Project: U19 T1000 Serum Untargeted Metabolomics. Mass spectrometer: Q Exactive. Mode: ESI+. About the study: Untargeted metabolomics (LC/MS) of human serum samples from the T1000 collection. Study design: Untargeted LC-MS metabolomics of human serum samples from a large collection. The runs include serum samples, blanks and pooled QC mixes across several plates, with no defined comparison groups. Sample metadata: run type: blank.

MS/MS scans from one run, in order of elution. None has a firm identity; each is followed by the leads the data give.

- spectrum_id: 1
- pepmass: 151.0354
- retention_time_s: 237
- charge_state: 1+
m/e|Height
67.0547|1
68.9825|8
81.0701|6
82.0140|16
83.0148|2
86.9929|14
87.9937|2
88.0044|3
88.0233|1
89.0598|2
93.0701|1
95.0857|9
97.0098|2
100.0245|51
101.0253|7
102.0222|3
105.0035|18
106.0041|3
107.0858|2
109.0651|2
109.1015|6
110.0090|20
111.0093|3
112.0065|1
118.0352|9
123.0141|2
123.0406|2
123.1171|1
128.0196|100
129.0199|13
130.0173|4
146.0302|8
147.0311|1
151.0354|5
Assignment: Likely magnesium adduct ion: MgC5H7N2O2+.

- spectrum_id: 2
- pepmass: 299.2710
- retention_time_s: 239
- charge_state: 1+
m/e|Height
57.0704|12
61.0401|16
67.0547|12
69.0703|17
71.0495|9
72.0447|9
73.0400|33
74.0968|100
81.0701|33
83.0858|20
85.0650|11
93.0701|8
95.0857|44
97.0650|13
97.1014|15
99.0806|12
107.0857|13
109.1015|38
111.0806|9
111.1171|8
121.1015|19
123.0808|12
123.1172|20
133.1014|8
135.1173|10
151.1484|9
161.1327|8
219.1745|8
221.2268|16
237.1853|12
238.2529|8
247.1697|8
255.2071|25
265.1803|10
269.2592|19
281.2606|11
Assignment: Losses from the precursor: H2O to 281.2606. Small ions: 151.1484 C11H19+, 135.1173 C10H15+, 111.1171 C8H15+, 111.0806 C7H11O+, 109.1015 C8H13+, 107.0857 C8H11+, 99.0806 C6H11O+, 97.1014 C7H13+, 97.0650 C6H9O+, 95.0857 C7H11+, 93.0701 C7H9+, 85.0650 C5H9O+, 83.0858 C6H11+, 81.0701 C6H9+, 74.0968 C4H12N+, 73.0400 C2H5N2O+, 72.0447 C3H6NO+, 71.0495 C4H7O+, 69.0703 C5H9+, 67.0547 C5H7+, 57.0704 C4H9+.

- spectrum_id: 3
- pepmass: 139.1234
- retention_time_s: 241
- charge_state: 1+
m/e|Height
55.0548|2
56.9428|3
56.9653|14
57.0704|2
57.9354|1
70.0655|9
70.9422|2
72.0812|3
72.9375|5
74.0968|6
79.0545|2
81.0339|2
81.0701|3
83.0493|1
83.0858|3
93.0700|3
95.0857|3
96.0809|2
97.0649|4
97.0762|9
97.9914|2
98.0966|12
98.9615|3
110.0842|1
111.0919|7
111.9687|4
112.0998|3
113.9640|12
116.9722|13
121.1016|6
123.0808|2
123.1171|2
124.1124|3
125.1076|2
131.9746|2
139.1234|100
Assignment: Ion formula probably C8H15N2+. This spectrum alone may not be enough to confirm it.

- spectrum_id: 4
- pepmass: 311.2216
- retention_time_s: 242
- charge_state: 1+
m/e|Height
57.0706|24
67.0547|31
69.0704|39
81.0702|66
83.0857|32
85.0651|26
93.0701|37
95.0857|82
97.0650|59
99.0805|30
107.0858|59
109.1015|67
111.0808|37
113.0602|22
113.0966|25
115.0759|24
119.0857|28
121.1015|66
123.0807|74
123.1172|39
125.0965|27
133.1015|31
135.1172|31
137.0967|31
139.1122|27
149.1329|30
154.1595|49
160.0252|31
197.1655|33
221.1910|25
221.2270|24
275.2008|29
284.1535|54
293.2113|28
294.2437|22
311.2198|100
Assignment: Losses from the precursor: H2O to 293.2113, 2 H2O to 275.2008. Small ions: 154.1595 C10H20N+, 149.1329 C11H17+, 139.1122 C9H15O+, 137.0967 C9H13O+, 135.1172 C10H15+, 133.1015 C10H13+, 125.0965 C8H13O+, 123.0807 C8H11O+, 119.0857 C9H11+, 115.0759 C6H11O2+, 113.0966 C7H13O+, 113.0602 C6H9O2+, 111.0808 C7H11O+, 109.1015 C8H13+, 107.0858 C8H11+, 99.0805 C6H11O+, 97.0650 C6H9O+, 95.0857 C7H11+, 93.0701 C7H9+, 85.0651 C5H9O+, 83.0857 C6H11+, 81.0702 C6H9+, 69.0704 C5H9+, 67.0547 C5H7+, 57.0706 C4H9+.

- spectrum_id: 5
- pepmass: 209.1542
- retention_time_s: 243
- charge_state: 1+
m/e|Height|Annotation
55.0548|3|C4H7+
57.0704|4|C4H9+
67.0546|4|C5H7+
69.0702|4|C5H9+
79.0545|1|C6H7+
81.0701|6|C6H9+
83.0857|6|C6H11+
84.9599|2|
93.0700|3|C7H9+
95.0857|12|C7H11+
97.0649|2|C6H9O+
97.1014|3|C7H13+
105.0702|2|C8H9+
107.0858|3|C8H11+
109.1014|6|C8H13+
111.0807|2|C7H11O+ loss of C6H10O
119.0859|3|C9H11+ loss of C4H10O2
121.1015|2|
123.0808|1|C8H11O+ loss of C5H10O
123.1171|1|
125.0964|1|C8H13O+ loss of C5H8O
133.1015|3|C10H13+ loss of C3H8O2
135.1171|2|C10H15+ loss of C3H6O2
137.0965|2|C9H13O+ loss of C4H8O
139.1234|6|
147.1172|2|C11H15+ loss of C2H6O2
149.1327|2|C11H17+ loss of C2H4O2
151.1120|2|C10H15O+ loss of C3H6O
151.1484|3|C11H19+ loss of C2H2O2
153.0914|3|C9H13O2+ loss of C4H8
167.1546|3|
168.1749|2|
175.1486|5|
193.1228|5|C12H17O2+ loss of CH4
193.1593|3|
209.1541|100|C13H21O2+ (precursor)
Assignment: Ion C13H21O2+, likely [M+H]+ of C13H20O2; structure open.

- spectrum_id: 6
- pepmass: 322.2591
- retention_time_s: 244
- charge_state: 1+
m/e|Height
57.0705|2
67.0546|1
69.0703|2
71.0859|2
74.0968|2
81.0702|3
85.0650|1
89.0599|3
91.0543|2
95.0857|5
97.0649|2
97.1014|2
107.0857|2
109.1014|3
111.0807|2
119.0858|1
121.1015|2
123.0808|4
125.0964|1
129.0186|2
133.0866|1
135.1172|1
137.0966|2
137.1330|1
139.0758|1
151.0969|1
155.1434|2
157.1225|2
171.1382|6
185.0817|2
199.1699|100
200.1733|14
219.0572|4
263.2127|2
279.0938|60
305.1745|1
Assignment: Ion C16H36NO5+, likely [M+NH4]+ of C16H32O5; structure open. Some main peaks are unassigned, so the spectrum may be mixed.

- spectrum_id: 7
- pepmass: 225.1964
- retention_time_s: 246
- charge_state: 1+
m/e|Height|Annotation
55.0548|1|C4H7+
57.0704|2|C4H9+
61.0402|2|
67.0547|2|C5H7+
69.0703|3|C5H9+
70.0655|1|C4H8N+
71.0495|1|C4H7O+
71.0860|1|C5H11+
73.0400|18|C2H5N2O+
81.0701|3|C6H9+
83.0858|3|C6H11+
90.9768|3|
91.0544|16|C7H7+
93.0701|1|C7H9+
95.0857|6|C7H11+
97.0650|1|C6H9O+
97.1014|2|C7H13+
100.1123|3|C6H14N+
107.0858|1|C8H11+
109.1015|11|C8H13+
112.1123|3|C7H14N+
113.0712|5|C5H9N2O+
121.1015|1|
123.1172|5|
127.0870|6|C6H11N2O+ loss of C7H14
141.1027|3|C7H13N2O+ loss of C6H12
143.1183|1|C7H15N2O+ loss of C6H10
148.0760|1|
149.1329|1|C11H17+ loss of C2H8N2O
155.1182|4|C8H15N2O+ loss of C5H10
165.1641|11|C12H21+ loss of CH4N2O
166.1674|2|
181.1016|1|
182.1909|3|C12H24N+ loss of HNCO
207.1750|1|
225.1965|100|C13H25N2O+ (precursor)
Assignment: Ion C13H25N2O+, likely [M+H]+ of C13H24N2O; structure open.

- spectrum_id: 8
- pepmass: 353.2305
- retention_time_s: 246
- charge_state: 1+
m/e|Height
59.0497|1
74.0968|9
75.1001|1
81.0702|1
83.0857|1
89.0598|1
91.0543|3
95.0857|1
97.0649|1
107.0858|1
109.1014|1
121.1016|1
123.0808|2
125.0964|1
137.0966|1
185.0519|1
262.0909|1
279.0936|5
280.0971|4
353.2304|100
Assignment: The ion is C18H34NaO5+. Another ion of the same compound would help confirm this.
